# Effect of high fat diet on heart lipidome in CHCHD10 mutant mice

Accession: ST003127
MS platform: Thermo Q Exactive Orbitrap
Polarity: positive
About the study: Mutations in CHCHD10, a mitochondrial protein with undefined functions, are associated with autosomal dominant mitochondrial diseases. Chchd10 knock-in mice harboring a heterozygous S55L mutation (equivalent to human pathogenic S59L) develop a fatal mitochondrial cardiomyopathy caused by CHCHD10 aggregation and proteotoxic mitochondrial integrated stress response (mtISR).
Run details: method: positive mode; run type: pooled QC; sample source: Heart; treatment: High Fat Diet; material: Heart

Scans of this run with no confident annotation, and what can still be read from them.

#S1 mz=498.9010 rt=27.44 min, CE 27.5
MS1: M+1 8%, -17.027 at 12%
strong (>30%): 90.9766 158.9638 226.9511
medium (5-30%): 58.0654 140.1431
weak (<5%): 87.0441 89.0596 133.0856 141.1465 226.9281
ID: Probably not a sample metabolite as such: salt cluster ion, C7H3O10F6Na6+. Estimated probability 0.96.

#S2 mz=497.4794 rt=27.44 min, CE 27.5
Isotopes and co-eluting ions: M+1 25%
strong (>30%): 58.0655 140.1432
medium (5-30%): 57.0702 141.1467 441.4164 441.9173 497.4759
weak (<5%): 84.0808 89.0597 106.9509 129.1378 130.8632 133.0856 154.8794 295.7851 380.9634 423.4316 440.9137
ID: Mass differences fit C4H8 to 441.4164. By mass alone: 140.1432 C9H18N+, 58.0655 C3H8N+, 57.0702 C4H9+. Ranked ion formulas (unconfirmed): C29H61N4O2+ (69% of fragment height). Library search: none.

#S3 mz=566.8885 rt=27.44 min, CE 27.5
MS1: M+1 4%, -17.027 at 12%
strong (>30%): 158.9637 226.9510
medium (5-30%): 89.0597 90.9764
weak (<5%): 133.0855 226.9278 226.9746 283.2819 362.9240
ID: Likely inorganic or metal-containing ion. Estimated probability 0.80.

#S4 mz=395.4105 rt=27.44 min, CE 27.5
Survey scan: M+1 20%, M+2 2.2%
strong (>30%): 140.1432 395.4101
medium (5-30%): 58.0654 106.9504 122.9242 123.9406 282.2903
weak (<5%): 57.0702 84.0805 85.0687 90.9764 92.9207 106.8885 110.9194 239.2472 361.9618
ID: Likely HALS: 61260-55-7, CC1(C)CC(NCCCCCCNC2CC(C)(C)NC(C)(C)C2)CC(C)(C)N1 or a close isomer (C24H50N4, [M+H]+). Estimated probability 0.72.
Candidates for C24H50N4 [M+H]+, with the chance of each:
  45% HALS: 61260-55-7, CC1(C)CC(NCCCCCCNC2CC(C)(C)NC(C)(C)C2)CC(C)(C)N1
  3% CC1NC(C)(C)CC(NCCCCCCNC2CC(C)(C)NC(C)C2C)C1C
  3% CCCCCC(N)N(C1CC(C)(C)NC(C)(C)C1)C1CC(C)(C)NC(C)(C)C1
  49% other
Fragment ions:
  m/z 58.0654 C3H8N+
  m/z 140.1432 C9H18N+
  m/z 282.2903 C17H36N3+
  m/z 395.4101 precursor

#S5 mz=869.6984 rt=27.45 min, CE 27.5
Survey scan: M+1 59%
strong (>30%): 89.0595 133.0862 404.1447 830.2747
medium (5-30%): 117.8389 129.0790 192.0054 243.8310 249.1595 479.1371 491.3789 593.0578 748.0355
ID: Ion formula C53H98KO6+; adduct and structure open. This ion alone may not settle the call.

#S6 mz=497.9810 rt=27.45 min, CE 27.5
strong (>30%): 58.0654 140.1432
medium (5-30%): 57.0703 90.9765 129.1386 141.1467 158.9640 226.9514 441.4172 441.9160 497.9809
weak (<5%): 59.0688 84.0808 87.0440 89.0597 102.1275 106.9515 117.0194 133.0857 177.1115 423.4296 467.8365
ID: By mass alone: 140.1432 C9H18N+, 129.1386 C7H17N2+, 58.0654 C3H8N+, 57.0703 C4H9+. No confident formula. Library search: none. The spectrum may be mixed.

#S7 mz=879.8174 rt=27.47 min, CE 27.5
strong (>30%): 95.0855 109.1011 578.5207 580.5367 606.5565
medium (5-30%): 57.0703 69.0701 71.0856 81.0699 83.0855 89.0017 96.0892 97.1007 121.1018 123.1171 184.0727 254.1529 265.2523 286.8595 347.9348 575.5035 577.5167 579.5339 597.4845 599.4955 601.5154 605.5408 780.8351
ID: By mass alone: 123.1171 C9H15+, 109.1011 C8H13+, 97.1007 C7H13+, 95.0855 C7H11+, 83.0855 C6H11+, 81.0699 C6H9+, 71.0856 C5H11+, 69.0701 C5H9+, 57.0703 C4H9+. No confident formula. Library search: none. The spectrum may be mixed.

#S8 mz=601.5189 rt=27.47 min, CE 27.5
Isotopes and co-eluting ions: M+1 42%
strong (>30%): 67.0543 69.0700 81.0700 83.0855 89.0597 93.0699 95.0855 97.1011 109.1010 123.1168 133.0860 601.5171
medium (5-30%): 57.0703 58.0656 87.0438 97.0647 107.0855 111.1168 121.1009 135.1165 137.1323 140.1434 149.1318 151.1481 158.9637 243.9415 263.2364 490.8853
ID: Ion C39H69O4+, likely [M+H-H2O]+ of C39H70O5; structure open. Estimated probability 0.87.
Fragment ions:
  m/z 57.0703 C4H9+
  m/z 67.0543 C5H7+
  m/z 69.0700 C5H9+
  m/z 81.0700 C6H9+
  m/z 83.0855 C6H11+
  m/z 87.0438 C4H7O2+
  m/z 93.0699 C7H9+
  m/z 95.0855 C7H11+
  m/z 97.0647 C6H9O+
  m/z 97.1011 C7H13+
  m/z 107.0855 C8H11+
  m/z 109.1010 C8H13+
  m/z 111.1168 C8H15+
  m/z 121.1009 C9H13+
  m/z 123.1168 C9H15+
  m/z 135.1165 C10H15+
  m/z 137.1323 C10H17+
  m/z 149.1318 C11H17+
  m/z 151.1481 C11H19+
  m/z 263.2364 C18H31O+
  m/z 601.5171 precursor

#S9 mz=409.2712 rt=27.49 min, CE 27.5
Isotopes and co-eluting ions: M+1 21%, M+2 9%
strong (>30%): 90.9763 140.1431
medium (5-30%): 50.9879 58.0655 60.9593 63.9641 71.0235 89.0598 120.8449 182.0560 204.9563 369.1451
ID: Best ion formula, uncertain: C22H42KO4+. This ion alone may not settle the call. Much of the strong signal is not assigned to this ion.

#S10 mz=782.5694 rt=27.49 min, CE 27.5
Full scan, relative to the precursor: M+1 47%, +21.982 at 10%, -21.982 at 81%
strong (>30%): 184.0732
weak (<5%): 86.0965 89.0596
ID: Ion C44H81NO8P+, likely [M+H]+ of C44H80NO8P; structure open. Estimated probability 0.81.
Fragment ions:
  m/z 86.0965 C5H12N+

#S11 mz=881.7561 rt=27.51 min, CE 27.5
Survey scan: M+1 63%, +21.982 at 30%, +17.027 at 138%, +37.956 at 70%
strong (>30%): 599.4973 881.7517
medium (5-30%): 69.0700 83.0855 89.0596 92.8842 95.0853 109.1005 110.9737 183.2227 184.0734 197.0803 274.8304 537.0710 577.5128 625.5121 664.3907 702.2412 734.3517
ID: By mass alone: 109.1005 C8H13+, 95.0853 C7H11+, 89.0596 C4H9O2+, 83.0855 C6H11+, 69.0700 C5H9+. No confident formula. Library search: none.

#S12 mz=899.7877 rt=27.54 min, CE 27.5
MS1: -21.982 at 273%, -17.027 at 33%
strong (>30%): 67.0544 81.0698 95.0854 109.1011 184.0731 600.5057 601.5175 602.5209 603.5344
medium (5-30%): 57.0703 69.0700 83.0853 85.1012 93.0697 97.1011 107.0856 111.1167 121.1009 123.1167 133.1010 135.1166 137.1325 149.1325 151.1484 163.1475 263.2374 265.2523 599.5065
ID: By mass alone: 163.1475 C12H19+, 151.1484 C11H19+, 149.1325 C11H17+, 137.1325 C10H17+, 135.1166 C10H15+, 133.1010 C10H13+, 123.1167 C9H15+, 121.1009 C9H13+, 111.1167 C8H15+, 109.1011 C8H13+, 107.0856 C8H11+, 97.1011 C7H13+, 95.0854 C7H11+, 93.0697 C7H9+, 85.1012 C6H13+, 83.0853 C6H11+, 81.0698 C6H9+, 69.0700 C5H9+, 67.0544 C5H7+, 57.0703 C4H9+. No confident formula. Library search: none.

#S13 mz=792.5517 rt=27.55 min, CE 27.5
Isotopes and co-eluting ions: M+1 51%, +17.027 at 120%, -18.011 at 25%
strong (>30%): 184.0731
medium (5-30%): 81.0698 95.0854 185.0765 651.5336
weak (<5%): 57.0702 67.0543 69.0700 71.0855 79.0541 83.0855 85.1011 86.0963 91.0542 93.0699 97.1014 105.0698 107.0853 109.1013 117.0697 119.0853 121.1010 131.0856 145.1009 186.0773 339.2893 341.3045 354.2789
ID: Best ion formula, uncertain: C45H79NO8P+. Estimated probability 0.85.
Fragment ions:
  m/z 71.0855 C5H11+
  m/z 81.0698 C6H9+
  m/z 86.0963 C5H12N+
  m/z 93.0699 C7H9+
  m/z 95.0854 C7H11+
  m/z 651.5336 C43H71O4+

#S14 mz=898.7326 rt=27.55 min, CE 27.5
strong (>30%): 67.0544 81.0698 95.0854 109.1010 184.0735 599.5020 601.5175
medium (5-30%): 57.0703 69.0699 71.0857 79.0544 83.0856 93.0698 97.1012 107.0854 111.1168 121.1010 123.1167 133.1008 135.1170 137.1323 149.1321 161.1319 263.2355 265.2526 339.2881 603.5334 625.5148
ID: By mass alone: 161.1319 C12H17+, 149.1321 C11H17+, 137.1323 C10H17+, 135.1170 C10H15+, 133.1008 C10H13+, 123.1167 C9H15+, 121.1010 C9H13+, 111.1168 C8H15+, 109.1010 C8H13+, 107.0854 C8H11+, 97.1012 C7H13+, 95.0854 C7H11+, 93.0698 C7H9+, 83.0856 C6H11+, 81.0698 C6H9+, 79.0544 C6H7+, 71.0857 C5H11+, 69.0699 C5H9+, 67.0544 C5H7+, 57.0703 C4H9+. No confident formula. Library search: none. The spectrum may be mixed.

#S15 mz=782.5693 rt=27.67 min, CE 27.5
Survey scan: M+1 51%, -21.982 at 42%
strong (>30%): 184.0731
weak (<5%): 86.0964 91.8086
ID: Lipid PC 36:4 (C44H80NO8P, [M+H]+); chains and positions are not fixed. Estimated probability 0.93.

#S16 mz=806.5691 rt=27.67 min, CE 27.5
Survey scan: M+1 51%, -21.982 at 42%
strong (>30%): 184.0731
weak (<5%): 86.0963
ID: Ion C46H81NO8P+, likely [M+H]+ of C46H80NO8P; structure open. Likely class: Glycerophospholipids. Estimated probability 0.88.
